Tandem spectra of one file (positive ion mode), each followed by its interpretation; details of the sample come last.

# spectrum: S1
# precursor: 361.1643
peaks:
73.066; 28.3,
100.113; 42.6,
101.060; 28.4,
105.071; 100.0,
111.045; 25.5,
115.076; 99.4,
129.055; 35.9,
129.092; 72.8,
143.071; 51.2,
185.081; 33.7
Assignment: Likely formula C20H24O6 ([M+H]+, ion C20H25O6+). Confidence 0.76. Retention time: 9.1 min.
Peak assignments: 73.066 = C4H9O+; 101.060 = C5H9O2+; 105.071 = C8H9+; 111.045 = C6H7O2+; 115.076 = C6H11O2+; 129.055 = C6H9O3+; 129.092 = C7H13O2+; 185.081 = C9H13O4+ (C11H12O2 lost)

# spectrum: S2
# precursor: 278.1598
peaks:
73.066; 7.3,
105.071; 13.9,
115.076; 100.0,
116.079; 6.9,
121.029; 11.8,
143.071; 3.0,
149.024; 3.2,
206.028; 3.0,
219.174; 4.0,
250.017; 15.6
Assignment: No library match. Candidate ion formulas, none certain: C12H24NO6+ 0.32. Low-mass fragments fit 105.071 C8H9+, 73.066 C4H9O+. Retention time: 9.1 min.

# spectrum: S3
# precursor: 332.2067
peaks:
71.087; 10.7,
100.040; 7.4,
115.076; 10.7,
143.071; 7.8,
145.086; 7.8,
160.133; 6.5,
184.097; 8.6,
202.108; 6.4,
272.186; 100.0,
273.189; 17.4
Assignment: Likely formula C16H29NO6 ([M+H]+, ion C16H30NO6+). Confidence 0.84. Retention time: 9.1 min.
Peak assignments: 71.087 = C5H11+; 100.040 = C4H6NO2+; 115.076 = C6H11O2+; 145.086 = C7H13O3+ (C9H17NO3 lost); 160.133 = C8H18NO2+ (C8H12O4 lost); 184.097 = C9H14NO3+ (C7H16O3 lost); 202.108 = C9H16NO4+ (C7H14O2 lost); 272.186 = C14H26NO4+ (C2H4O2 lost)

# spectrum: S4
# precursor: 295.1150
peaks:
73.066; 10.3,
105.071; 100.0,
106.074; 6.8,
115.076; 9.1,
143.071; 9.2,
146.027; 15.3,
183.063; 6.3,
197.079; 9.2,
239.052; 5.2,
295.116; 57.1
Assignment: Likely formula C13H20O6 ([M+Na]+, ion C13H20NaO6+). Confidence 0.81. Retention time: 9.1 min.
Peak assignments: 73.066 = C4H9O+; 105.071 = C8H9+ (C5H11NaO6 lost); 115.076 = C6H11O2+ (C7H9NaO4 lost); 183.063 = C7H12NaO4+ (C6H8O2 lost); 197.079 = C8H14NaO4+ (C5H6O2 lost); 239.052 = C9H12NaO6+ (C4H8 lost); 295.116 = C13H20NaO6+ precursor

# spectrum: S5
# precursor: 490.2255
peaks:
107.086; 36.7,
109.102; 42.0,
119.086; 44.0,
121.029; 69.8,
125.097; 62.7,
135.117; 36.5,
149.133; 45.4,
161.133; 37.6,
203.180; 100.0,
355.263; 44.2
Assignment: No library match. Candidate ion formulas, none certain: C26H36NO6S+ 0.68. Assuming C26H36NO6S+: fragment formulas: 355.263 C24H35O2+, 203.180 C15H23+, 161.133 C12H17+, 149.133 C11H17+, 135.117 C10H15+, 125.097 C8H13O+, 121.029 C7H5O2+, 119.086 C9H11+, 109.102 C8H13+, 107.086 C8H11+. Retention time: 9.1 min.

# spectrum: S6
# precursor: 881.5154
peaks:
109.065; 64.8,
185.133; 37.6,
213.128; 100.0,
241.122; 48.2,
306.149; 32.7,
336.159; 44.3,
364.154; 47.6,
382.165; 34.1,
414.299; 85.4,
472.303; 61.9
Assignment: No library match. No formula scored well. Low-mass fragments fit 109.065 C7H9O+. Retention time: 9.1 min.

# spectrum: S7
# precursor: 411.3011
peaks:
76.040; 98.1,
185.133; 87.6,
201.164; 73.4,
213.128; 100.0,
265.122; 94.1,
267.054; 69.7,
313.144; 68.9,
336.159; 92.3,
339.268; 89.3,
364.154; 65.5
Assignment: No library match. Candidate ion formulas, none certain: C26H39N2O2+ 0.19. Low-mass fragments fit 76.040 C2H6NO2+. Retention time: 9.2 min.

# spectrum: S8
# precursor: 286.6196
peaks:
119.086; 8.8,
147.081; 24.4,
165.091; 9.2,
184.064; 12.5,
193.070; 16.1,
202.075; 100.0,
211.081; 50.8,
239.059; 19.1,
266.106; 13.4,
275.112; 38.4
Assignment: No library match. No formula scored well. Retention time: 9.2 min.

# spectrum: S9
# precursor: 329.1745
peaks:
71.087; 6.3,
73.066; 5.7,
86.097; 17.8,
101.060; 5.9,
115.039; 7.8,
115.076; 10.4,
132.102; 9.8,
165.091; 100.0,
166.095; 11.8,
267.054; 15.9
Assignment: The ion at 165.091 would be the monomer if this is a proton-bound dimer. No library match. No formula scored well. Low-mass fragments fit 132.102 C6H14NO2+, 115.076 C6H11O2+, 115.039 C5H7O3+, 101.060 C5H9O2+, 86.097 C5H12N+, 73.066 C4H9O+, 71.087 C5H11+. Possible markers: 86.097 (leucine or isoleucine immonium). Retention time: 9.2 min.

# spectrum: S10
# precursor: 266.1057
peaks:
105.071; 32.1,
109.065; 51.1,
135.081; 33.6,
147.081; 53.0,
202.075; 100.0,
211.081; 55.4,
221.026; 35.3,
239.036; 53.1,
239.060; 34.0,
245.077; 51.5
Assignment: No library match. No formula scored well. Low-mass fragments fit 109.065 C7H9O+, 105.071 C8H9+. Retention time: 9.2 min.

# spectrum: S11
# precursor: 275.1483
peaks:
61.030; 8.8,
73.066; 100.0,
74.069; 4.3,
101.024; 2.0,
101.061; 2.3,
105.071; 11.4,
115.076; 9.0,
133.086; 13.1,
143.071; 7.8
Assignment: Best ion formula, uncertain: C13H23O6+. Confidence 0.63. Retention time: 9.3 min.
Peak assignments: 61.030 = C2H5O2+; 73.066 = C4H9O+; 105.071 = C8H9+ (C5H14O6 lost); 115.076 = C6H11O2+ (C7H12O4 lost); 133.086 = C6H13O3+ (C7H10O3 lost)

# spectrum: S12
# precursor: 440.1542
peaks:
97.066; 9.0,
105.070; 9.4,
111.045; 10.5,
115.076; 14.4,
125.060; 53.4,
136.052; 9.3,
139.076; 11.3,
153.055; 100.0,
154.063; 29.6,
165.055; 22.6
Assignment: Best ion formula, uncertain: C20H26NO10+. Confidence 0.52. Retention time: 9.3 min.
Peak assignments: 97.066 = C6H9O+; 105.070 = C8H9+; 111.045 = C6H7O2+; 115.076 = C6H11O2+; 125.060 = C7H9O2+; 139.076 = C8H11O2+; 153.055 = C8H9O3+; 154.063 = C8H10O3+•; 165.055 = C9H9O3+

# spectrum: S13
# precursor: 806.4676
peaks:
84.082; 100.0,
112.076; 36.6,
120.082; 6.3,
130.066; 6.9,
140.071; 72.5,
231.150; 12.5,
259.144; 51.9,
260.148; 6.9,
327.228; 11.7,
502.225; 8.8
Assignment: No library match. No formula scored well. Low-mass fragments fit 130.066 C9H8N+, 120.082 C8H10N+, 112.076 C6H10NO+, 84.082 C5H10N+. Possible markers: 84.082 (lysine or pipecolate immonium). Retention time: 9.3 min.

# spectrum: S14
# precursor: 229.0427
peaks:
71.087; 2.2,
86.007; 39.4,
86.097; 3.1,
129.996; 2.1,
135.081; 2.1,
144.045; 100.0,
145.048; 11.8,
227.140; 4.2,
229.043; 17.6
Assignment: Likely Indothiazinone, O=C(c1nccs1)c1c[nH]c2ccccc12 (C12H8N2OS, [M+H]+). Likely class: Indoles and derivatives. Confidence 0.80. Retention time: 9.3 min.
Peak assignments: 86.007 = C3H4NS+ (C9H5NO lost); 144.045 = C9H6NO+ (C3H3NS lost); 229.043 = C12H9N2OS+ precursor
Candidates for C12H8N2OS [M+H]+, with the chance of each: Indothiazinone, O=C(c1nccs1)c1c[nH]c2ccccc12, p=0.80; something else, p=0.20

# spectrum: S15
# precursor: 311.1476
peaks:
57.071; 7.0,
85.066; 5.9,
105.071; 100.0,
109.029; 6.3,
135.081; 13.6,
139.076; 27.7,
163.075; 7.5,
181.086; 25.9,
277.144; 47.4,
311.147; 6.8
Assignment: Best ion formula, uncertain: C14H24NaO6+. This spectrum alone may not be enough to confirm it. Confidence 0.55. Retention time: 9.3 min.
Peak assignments: 57.071 = C4H9+; 85.066 = C5H9O+; 105.071 = C8H9+; 109.029 = C6H5O2+; 135.081 = C9H11O+ (C5H13NaO5 lost); 139.076 = C8H11O2+ (C6H13NaO4 lost); 163.075 = C10H11O2+ (C4H13NaO4 lost); 181.086 = C10H13O3+ (C4H11NaO3 lost); 311.147 = C14H24NaO6+ precursor

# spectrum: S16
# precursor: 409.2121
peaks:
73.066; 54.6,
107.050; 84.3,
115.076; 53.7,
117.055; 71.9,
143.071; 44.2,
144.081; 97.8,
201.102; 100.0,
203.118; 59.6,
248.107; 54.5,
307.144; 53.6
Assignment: Likely formula C24H28N2O4 ([M+H]+, ion C24H29N2O4+). Confidence 0.84. Retention time: 9.4 min.
Peak assignments: 73.066 = C4H9O+; 107.050 = C7H7O+; 115.076 = C6H11O2+; 117.055 = C5H9O3+; 144.081 = C10H10N+; 201.102 = C12H13N2O+; 203.118 = C12H15N2O+; 248.107 = C17H14NO+ (C7H15NO3 lost); 307.144 = C19H19N2O2+ (C5H10O2 lost)

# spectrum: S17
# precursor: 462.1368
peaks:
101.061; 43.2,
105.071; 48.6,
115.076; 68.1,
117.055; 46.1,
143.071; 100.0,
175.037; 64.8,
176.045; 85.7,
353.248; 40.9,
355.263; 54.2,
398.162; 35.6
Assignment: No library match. No formula scored well. Low-mass fragments fit 117.055 C5H9O3+, 115.076 C6H11O2+, 105.071 C8H9+, 101.061 C5H9O2+. Retention time: 9.4 min.

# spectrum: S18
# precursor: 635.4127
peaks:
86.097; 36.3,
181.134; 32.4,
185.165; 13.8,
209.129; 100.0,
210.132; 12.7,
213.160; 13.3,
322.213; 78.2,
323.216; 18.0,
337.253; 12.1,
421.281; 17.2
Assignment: Likely formula C32H54N6O7 ([M+H]+, ion C32H55N6O7+). Likely class: Carboxylic acids and derivatives. Confidence 0.84. Retention time: 9.4 min.
Peak assignments: 86.097 = C5H12N+; 181.134 = C10H17N2O+; 185.165 = C10H21N2O+; 209.129 = C11H17N2O2+; 213.160 = C11H21N2O2+; 337.253 = C24H33O+; 421.281 = C22H37N4O4+

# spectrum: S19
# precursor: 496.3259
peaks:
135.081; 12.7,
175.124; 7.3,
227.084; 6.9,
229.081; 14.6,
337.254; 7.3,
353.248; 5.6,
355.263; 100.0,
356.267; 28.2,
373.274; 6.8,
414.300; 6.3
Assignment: Best ion formula, uncertain: C27H46NO7+. Another ion of the same compound would help confirm this. Confidence 0.50. Retention time: 9.5 min.
Peak assignments: 135.081 = C9H11O+; 337.254 = C24H33O+ (C3H13NO6 lost); 353.248 = C24H33O2+ (C3H13NO5 lost); 355.263 = C24H35O2+ (C3H11NO5 lost); 373.274 = C24H37O3+ (C3H9NO4 lost); 414.300 = C26H40NO3+ (CH6O4 lost)

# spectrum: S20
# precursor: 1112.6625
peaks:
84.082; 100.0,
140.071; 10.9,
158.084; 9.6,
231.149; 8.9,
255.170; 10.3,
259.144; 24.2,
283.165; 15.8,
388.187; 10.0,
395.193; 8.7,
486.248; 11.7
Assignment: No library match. No formula scored well. Low-mass fragments fit 84.082 C5H10N+. Possible markers: 84.082 (lysine or pipecolate immonium). Retention time: 9.5 min.

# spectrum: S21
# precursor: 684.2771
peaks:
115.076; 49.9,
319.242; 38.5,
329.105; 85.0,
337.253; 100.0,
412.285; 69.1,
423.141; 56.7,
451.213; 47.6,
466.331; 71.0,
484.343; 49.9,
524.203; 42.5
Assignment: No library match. Candidate ion formulas, none certain: C32H47NO13P+ 0.10. Low-mass fragments fit 115.076 C6H11O2+. Retention time: 9.5 min.

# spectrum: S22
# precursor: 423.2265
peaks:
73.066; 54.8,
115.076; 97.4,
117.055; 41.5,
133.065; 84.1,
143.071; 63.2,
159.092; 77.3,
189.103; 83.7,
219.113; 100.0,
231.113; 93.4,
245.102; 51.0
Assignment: Likely formula C25H30N2O4 ([M+H]+, ion C25H31N2O4+). Confidence 0.82. Retention time: 9.5 min.
Peak assignments: 73.066 = C4H9O+; 115.076 = C6H11O2+; 117.055 = C5H9O3+; 133.065 = C9H9O+; 159.092 = C10H11N2+; 189.103 = C11H13N2O+; 219.113 = C12H15N2O2+; 231.113 = C13H15N2O2+ (C12H16O2 lost)

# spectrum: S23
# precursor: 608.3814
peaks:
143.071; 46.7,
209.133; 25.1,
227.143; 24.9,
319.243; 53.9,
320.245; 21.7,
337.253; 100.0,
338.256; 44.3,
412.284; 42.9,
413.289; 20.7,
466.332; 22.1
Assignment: Likely formula C33H53NO9 ([M+H]+, ion C33H54NO9+). Confidence 0.79. Retention time: 9.7 min.
Peak assignments: 209.133 = C16H17+; 227.143 = C16H19O+; 319.243 = C24H31+; 337.253 = C24H33O+; 466.332 = C30H44NO3+ (C3H10O6 lost)

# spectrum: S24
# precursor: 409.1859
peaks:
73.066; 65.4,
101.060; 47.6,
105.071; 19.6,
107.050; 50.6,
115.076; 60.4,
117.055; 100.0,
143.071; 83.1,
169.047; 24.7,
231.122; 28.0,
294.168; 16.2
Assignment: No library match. Candidate ion formulas, none certain: C21H29O8+ 0.81. Top candidate: [M+H]+ of C21H28O8. Assuming C21H29O8+: fragments: 231.122 C11H19O5+, 117.055 C5H9O3+, 115.076 C6H11O2+, 107.050 C7H7O+, 105.071 C8H9+, 101.060 C5H9O2+, 73.066 C4H9O+. Retention time: 9.7 min.

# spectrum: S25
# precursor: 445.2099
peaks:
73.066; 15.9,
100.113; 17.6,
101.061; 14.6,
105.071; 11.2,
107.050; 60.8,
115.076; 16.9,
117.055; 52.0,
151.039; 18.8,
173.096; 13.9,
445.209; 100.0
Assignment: Likely formula C25H30N2O4 ([M+Na]+, ion C25H30N2NaO4+). Another ion of the same compound would help confirm this. Confidence 0.74. Retention time: 9.7 min.
Peak assignments: 73.066 = C4H9O+; 100.113 = C6H14N+; 101.061 = C5H9O2+; 105.071 = C8H9+; 107.050 = C7H7O+; 115.076 = C6H11O2+; 117.055 = C5H9O3+; 151.039 = C8H7O3+; 173.096 = C12H13O+; 445.209 = C25H30N2NaO4+ precursor

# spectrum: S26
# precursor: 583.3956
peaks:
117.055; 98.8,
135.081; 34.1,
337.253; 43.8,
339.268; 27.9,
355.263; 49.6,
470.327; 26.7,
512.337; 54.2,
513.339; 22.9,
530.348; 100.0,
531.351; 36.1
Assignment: Likely formula C31H51NO8 ([M+NH4]+, ion C31H55N2O8+). Confidence 0.71. Retention time: 9.7 min.
Peak assignments: 117.055 = C5H9O3+; 135.081 = C9H11O+; 470.327 = C29H44NO4+ (C2H11NO4 lost); 512.337 = C31H46NO5+ (H9NO3 lost); 530.348 = C31H48NO6+ (2 H2O + NH3 lost)

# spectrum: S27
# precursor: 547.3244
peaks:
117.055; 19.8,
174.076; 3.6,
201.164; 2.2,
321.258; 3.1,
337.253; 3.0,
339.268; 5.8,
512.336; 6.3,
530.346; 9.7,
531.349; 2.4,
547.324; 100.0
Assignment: Likely formula C29H48O8 ([M+Na]+, ion C29H48NaO8+). Likely class: Steroids and steroid derivatives. Another ion of the same compound would help confirm this. Confidence 0.90. Retention time: 9.7 min.
Peak assignments: 117.055 = C5H9O3+; 201.164 = C15H21+; 337.253 = C22H34NaO+; 547.324 = C29H48NaO8+ precursor

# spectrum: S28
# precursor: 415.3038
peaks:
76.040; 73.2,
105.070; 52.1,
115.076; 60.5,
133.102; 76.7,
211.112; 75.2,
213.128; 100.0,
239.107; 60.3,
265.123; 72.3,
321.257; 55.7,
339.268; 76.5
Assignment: [M+H-2H2O]+ of C26H43NO5; a weak lead is glycodeoxycholic acid, CC(CCC(=O)NCC(=O)O)C1CCC2C3CCC4CC(O)CCC4(C)C3CC(O)C12C or something close to it. The selected precursor is its M+1 isotope peak. Confidence 0.64. Retention time: 9.7 min.

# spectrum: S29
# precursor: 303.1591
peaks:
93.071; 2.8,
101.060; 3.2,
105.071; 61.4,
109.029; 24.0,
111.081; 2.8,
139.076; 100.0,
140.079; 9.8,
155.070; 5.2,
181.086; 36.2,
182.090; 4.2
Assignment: Likely formula C18H22O4 ([M+H]+, ion C18H23O4+). Confidence 0.75. Retention time: 9.7 min.
Peak assignments: 105.071 = C8H9+ (C10H14O4 lost); 109.029 = C6H5O2+ (C12H18O2 lost); 139.076 = C8H11O2+ (C10H12O2 lost); 155.070 = C8H11O3+ (C10H12O lost); 181.086 = C10H13O3+ (C8H10O lost)

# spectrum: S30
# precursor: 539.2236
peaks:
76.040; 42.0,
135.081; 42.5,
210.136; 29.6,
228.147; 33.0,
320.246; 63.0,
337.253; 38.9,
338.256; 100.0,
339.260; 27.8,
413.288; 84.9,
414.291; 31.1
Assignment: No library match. No formula scored well. Low-mass fragments fit 135.081 C9H11O+, 76.040 C2H6NO2+. Retention time: 9.8 min.

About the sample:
Species: Fusarium fujikuroi
Acquired on: Q Exactive
Medium: high-nitrogen ICI medium (60 mM NH4NO3)
Treatment: unconditioned medium control
Material: culture extract
Dataset: Fusarium
